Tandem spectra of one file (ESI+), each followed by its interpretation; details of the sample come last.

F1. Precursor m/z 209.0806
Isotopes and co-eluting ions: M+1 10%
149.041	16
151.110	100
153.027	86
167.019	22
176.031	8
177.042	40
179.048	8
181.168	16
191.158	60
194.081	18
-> Ion formula probably C11H13O4+. This scan alone may not settle the call. Much of the strong signal is not assigned to this ion. tR 4368 s. Collision energy 35.

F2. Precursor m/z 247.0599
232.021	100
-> The ion is C13H11O5+. This scan alone may not settle the call. Much of the strong signal is not assigned to this ion. tR 4284 s. Collision energy 35.

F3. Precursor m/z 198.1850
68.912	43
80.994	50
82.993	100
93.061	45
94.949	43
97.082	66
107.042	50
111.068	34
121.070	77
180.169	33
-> No formula scored well. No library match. The spectrum may be mixed. tR 4336 s. Collision energy 35.

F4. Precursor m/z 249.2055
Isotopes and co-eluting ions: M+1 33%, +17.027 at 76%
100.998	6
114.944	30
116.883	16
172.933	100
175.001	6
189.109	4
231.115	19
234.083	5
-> The ion is C13H29O4+. This scan alone may not settle the call. Much of the strong signal is not assigned to this ion. tR 4279 s. Collision energy 35.

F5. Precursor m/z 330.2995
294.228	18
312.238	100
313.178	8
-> Ion formula probably C19H40NO3+. This scan alone may not settle the call. Much of the strong signal is not assigned to this ion. tR 4265 s. Collision energy 35.

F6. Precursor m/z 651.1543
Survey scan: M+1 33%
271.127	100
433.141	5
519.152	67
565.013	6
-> The ion is C29H31O17+. This scan alone may not settle the call. Much of the strong signal is not assigned to this ion. tR 4283 s. Collision energy 35.

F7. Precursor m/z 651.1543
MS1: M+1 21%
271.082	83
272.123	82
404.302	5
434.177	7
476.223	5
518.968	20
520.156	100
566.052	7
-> The ion is C29H31O17+. This scan alone may not settle the call. tR 4339 s. Collision energy 35.
Peak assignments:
m/z 520.156 C25H28O12+•
m/z 271.082 C12H15O7+

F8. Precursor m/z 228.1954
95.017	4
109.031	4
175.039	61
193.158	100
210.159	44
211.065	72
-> Ion formula probably C13H26NO2+. Much of the strong signal is not assigned to this ion. tR 4270 s. Collision energy 35.

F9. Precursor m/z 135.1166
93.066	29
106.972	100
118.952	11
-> The ion is C10H15+. This scan alone may not settle the call. Much of the strong signal is not assigned to this ion. tR 4255 s. Collision energy 35.

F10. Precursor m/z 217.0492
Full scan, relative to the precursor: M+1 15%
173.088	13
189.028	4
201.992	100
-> The ion is C12H9O4+. This scan alone may not settle the call. Much of the strong signal is not assigned to this ion. tR 4362 s. Collision energy 35.

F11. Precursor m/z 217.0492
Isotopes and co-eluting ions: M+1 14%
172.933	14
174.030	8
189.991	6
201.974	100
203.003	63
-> The ion is C12H9O4+. This scan alone may not settle the call. Much of the strong signal is not assigned to this ion. tR 4301 s. Collision energy 35.

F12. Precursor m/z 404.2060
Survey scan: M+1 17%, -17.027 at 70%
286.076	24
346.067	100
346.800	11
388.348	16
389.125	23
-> Ion formula probably C22H30NO6+. Another ion of the same compound would help confirm this. Much of the strong signal is not assigned to this ion. tR 4373 s. Collision energy 35.

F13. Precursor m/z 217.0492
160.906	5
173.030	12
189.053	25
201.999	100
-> The ion is C12H9O4+. This scan alone may not settle the call. Much of the strong signal is not assigned to this ion. tR 4294 s. Collision energy 35.

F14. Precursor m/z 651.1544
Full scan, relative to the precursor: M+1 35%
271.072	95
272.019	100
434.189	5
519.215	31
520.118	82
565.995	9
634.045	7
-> The ion is C29H31O17+. This scan alone may not settle the call. tR 4337 s. Collision energy 35.

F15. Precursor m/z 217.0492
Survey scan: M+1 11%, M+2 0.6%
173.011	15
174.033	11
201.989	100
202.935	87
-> The ion is C12H9O4+. This scan alone may not settle the call. Much of the strong signal is not assigned to this ion. tR 4337 s. Collision energy 35.

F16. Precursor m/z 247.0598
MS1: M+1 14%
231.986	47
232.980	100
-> The ion is C13H11O5+. This scan alone may not settle the call. Much of the strong signal is not assigned to this ion. tR 4294 s. Collision energy 35.

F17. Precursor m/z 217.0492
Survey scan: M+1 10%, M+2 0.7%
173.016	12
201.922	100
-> The ion is C12H9O4+. This scan alone may not settle the call. Much of the strong signal is not assigned to this ion. tR 4328 s. Collision energy 35.

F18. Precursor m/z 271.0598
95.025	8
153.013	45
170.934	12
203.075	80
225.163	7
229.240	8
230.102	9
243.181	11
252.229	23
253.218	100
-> Ion formula probably C15H11O5+. This scan alone may not settle the call. Much of the strong signal is not assigned to this ion. The spectrum may be mixed. tR 4271 s. Collision energy 35.

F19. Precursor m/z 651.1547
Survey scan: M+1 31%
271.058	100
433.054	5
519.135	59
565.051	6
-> The ion is C29H31O17+. This scan alone may not settle the call. tR 4351 s. Collision energy 35.

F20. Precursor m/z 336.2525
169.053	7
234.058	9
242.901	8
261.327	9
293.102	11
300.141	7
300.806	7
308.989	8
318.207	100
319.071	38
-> Ion formula probably C20H34NO3+. This scan alone may not settle the call. Much of the strong signal is not assigned to this ion. tR 4342 s. Collision energy 35.

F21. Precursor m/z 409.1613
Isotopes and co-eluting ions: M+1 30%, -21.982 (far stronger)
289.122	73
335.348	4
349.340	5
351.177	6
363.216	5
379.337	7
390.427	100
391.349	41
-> Ion formula probably C22H26NaO6+. Much of the strong signal is not assigned to this ion. tR 4371 s. Collision energy 35.

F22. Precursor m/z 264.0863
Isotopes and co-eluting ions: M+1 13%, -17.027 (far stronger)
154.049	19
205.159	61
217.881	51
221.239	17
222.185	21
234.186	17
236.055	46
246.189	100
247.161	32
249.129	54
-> The ion is C13H14NO5+. Another ion of the same compound would help confirm this. Much of the strong signal is not assigned to this ion. tR 4298 s. Collision energy 35.

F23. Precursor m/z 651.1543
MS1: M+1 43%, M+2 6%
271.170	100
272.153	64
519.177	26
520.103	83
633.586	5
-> The ion is C29H31O17+. This scan alone may not settle the call. tR 4288 s. Collision energy 35.

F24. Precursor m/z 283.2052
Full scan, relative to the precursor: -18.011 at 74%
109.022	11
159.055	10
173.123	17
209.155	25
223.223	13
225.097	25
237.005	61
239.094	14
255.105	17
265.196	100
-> Ion formula probably C20H27O+. Much of the strong signal is not assigned to this ion. tR 4279 s. Collision energy 35.

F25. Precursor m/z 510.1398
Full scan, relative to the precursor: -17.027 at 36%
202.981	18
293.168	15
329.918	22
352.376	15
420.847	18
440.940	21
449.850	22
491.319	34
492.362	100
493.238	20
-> Ion formula probably C26H24NO10+. Another ion of the same compound would help confirm this. Much of the strong signal is not assigned to this ion. tR 4305 s. Collision energy 35.

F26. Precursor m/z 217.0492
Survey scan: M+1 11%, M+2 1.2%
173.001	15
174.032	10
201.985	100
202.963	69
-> The ion is C12H9O4+. This scan alone may not settle the call. Much of the strong signal is not assigned to this ion. tR 4335 s. Collision energy 35.

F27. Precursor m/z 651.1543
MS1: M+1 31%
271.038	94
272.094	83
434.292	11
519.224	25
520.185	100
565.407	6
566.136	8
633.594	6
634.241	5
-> The ion is C29H31O17+. This scan alone may not settle the call. Much of the strong signal is not assigned to this ion. tR 4293 s. Collision energy 35.

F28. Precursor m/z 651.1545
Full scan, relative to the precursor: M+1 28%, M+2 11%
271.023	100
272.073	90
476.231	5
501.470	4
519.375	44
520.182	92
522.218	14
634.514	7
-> The ion is C29H31O17+. This scan alone may not settle the call. tR 4258 s. Collision energy 35.

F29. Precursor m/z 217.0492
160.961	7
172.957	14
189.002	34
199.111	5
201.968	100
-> The ion is C12H9O4+. This scan alone may not settle the call. Much of the strong signal is not assigned to this ion. tR 4292 s. Collision energy 35.

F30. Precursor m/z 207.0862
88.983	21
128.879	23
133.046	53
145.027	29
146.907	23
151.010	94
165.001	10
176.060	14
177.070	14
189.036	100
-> The ion is C8H15O6+. This scan alone may not settle the call. Much of the strong signal is not assigned to this ion. The spectrum may be mixed. tR 4262 s. Collision energy 35.

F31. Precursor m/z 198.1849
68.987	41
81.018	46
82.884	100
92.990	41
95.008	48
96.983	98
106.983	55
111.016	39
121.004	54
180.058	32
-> No formula scored well. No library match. tR 4280 s. Collision energy 35.

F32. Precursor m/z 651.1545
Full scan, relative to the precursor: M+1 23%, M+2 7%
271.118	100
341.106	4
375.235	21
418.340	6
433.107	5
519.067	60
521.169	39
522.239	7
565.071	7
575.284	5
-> The ion is C29H31O17+. This scan alone may not settle the call. tR 4253 s. Collision energy 35.

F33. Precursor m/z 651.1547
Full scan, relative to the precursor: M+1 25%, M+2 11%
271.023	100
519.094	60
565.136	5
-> The ion is C29H31O17+. This scan alone may not settle the call. tR 4316 s. Collision energy 35.
Peak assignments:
m/z 519.094 C27H19O11+

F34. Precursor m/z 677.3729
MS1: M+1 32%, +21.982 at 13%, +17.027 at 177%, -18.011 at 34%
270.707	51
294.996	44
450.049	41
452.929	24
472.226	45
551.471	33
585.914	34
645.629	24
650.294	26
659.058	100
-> Ion formula probably C33H57O14+. Another ion of the same compound would help confirm this. Much of the strong signal is not assigned to this ion. tR 4346 s. Collision energy 35.

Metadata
Listed for the study as a whole: Petroselinum crispum, blank sample
Acquired on: LTQ-FT (Thermo Fisher Scientific)
This injection: cultivar: Paramount; treatment: greenhouse grown, 34S labeled; tissue: shoot; organism: Petroselinum crispum
Study: LC-MS analysis of parsley
Repository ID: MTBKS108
